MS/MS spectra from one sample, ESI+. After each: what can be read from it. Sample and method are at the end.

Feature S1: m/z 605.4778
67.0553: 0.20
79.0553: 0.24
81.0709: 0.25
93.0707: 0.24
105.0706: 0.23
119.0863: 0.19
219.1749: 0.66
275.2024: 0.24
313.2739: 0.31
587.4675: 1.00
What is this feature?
Ion formula probably C37H65O6+. A better scan would help confirm this. RT = 7.5 min.
Annotated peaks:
  587.4675 C37H63O5+ loss of H2O
  313.2739 C19H37O3+
  275.2024 C18H27O2+
  219.1749 C15H23O+
  119.0863 C9H11+
  105.0706 C8H9+
  93.0707 C7H9+
  81.0709 C6H9+
  79.0553 C6H7+
  67.0553 C5H7+

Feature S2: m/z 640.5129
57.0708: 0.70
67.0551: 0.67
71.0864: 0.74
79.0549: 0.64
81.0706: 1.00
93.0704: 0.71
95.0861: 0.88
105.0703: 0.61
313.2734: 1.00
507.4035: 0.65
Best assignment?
Ion formula probably C37H70NO7+. RT = 7.4 min.
Annotated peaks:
  313.2734 C19H37O3+
  105.0703 C8H9+
  95.0861 C7H11+
  93.0704 C7H9+
  81.0706 C6H9+
  79.0549 C6H7+
  71.0864 C5H11+
  67.0551 C5H7+
  57.0708 C4H9+

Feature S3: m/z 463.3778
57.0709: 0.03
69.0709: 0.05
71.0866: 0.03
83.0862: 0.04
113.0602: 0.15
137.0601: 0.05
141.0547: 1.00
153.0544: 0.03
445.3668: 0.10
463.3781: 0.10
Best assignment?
Ion C29H51O4+, likely [M+H]+ of C29H50O4; structure open. RT = 7.4 min.
Ranked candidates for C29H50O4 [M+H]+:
  Alpha-Tocospiro A, CC(=O)C1(O)C(C)=C(C)C(=O)C12CCC(C)(CCCC(C)CCCC(C)CCCC(C)C)O2 0.13
  CC(=O)C12OC(C)(CCCC(C)CCCC(C)CCCC(C)C)CCC1(O)C(=O)C(C)=C2C 0.10
  not listed 0.77
Annotated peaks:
  463.3781 C29H51O4+ (precursor)
  141.0547 C7H9O3+
  137.0601 C8H9O2+
  113.0602 C6H9O2+
  83.0862 C6H11+
  69.0709 C5H9+

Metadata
Species: Jatropha mahafalensis
Mass spectrometer: Q Exactive
Method: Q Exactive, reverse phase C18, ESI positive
Material: leaves
Extract: ethyl acetate (100%)
Study: sdiv ecometabolomics toydataset
